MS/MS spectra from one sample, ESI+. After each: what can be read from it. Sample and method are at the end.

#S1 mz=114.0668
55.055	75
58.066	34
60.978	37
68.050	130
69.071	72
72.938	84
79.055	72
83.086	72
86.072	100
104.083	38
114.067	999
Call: The ion is C4H8N3O+. Elutes at 8.5 min.

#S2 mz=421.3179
57.071	483	C4H9+
209.129	56	C11H17N2O2+
275.177	64	C16H23N2O2+
292.203	48	C16H26N3O2+
293.187	46	C16H25N2O3+
302.188	105
376.260	999	C21H34N3O3+ (loss of C2H7N)
421.318	633	precursor
Call: Best ion formula, uncertain: C23H41N4O3+. Elutes at 8.6 min.

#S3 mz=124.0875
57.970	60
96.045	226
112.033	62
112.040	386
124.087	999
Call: Best ion formula, uncertain: C6H10N3+. A better scan would help confirm this. Elutes at 8.6 min.

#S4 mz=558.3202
57.034	55	C3H5O+
60.082	364	C3H10N+
71.074	78
86.097	674	C5H12N+
104.108	999	C5H14NO+
125.001	185	C2H6O4P+
129.055	82	C6H9O3+
152.977	52
184.074	597	C5H15NO4P+
217.217	51	C13H29O2+
291.742	55
558.319	648	precursor
Call: Tentatively the lipid LPC 20:5;O (C28H48NO8P, [M+H]+). Elutes at 8.7 min.

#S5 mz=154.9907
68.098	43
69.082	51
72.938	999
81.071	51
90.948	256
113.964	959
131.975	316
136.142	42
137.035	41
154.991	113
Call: Reads as inorganic or metal-containing ion. Elutes at 8.7 min.

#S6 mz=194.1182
58.066	361	C3H8N+
66.011	40
70.942	48
82.934	57
107.050	86	C7H7O+ (loss of C4H9NO)
109.959	97
111.969	58
135.044	748	C8H7O2+ (loss of C3H9N)
141.971	81
155.906	44
170.974	81
194.118	999	precursor
Call: [M]+ of C11H16NO2; best candidate, uncertain: (4-carboxyphenyl)methyl-trimethylazanium, C[N+](C)(C)Cc1ccc(C(=O)O)cc1. Elutes at 8.7 min.
Possible structures for C11H16NO2 [M]+ (probability): 56% (4-carboxyphenyl)methyl-trimethylazanium, C[N+](C)(C)Cc1ccc(C(=O)O)cc1; 6% (3-carboxyphenyl)methyl-trimethylazanium, C[N+](C)(C)Cc1cccc(C(=O)O)c1; 38% not listed

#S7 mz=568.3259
58.066	236	C3H8N+
59.074	224
60.082	175	C3H10N+
86.097	484	C5H12N+
104.108	462	C5H14NO+
125.000	217	C2H6O4P+
168.047	61
184.074	999	C5H15NO4P+
317.923	44
357.930	43
368.182	49
423.241	67	C23H35O7+
488.695	49
568.326	290	precursor
Call: Tentatively the lipid PC 18:1;O2 (C26H50NO10P, [M+H]+). Elutes at 8.7 min.

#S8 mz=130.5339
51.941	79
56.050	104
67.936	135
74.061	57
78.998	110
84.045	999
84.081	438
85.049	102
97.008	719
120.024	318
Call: Not annotated. Elutes at 8.7 min.

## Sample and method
Acquired on: Q Exactive
Preparation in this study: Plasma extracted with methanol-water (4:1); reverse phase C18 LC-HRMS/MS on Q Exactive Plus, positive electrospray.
Run details: run type: pooled QC; method: C18 positive, Q Exactive Plus
Data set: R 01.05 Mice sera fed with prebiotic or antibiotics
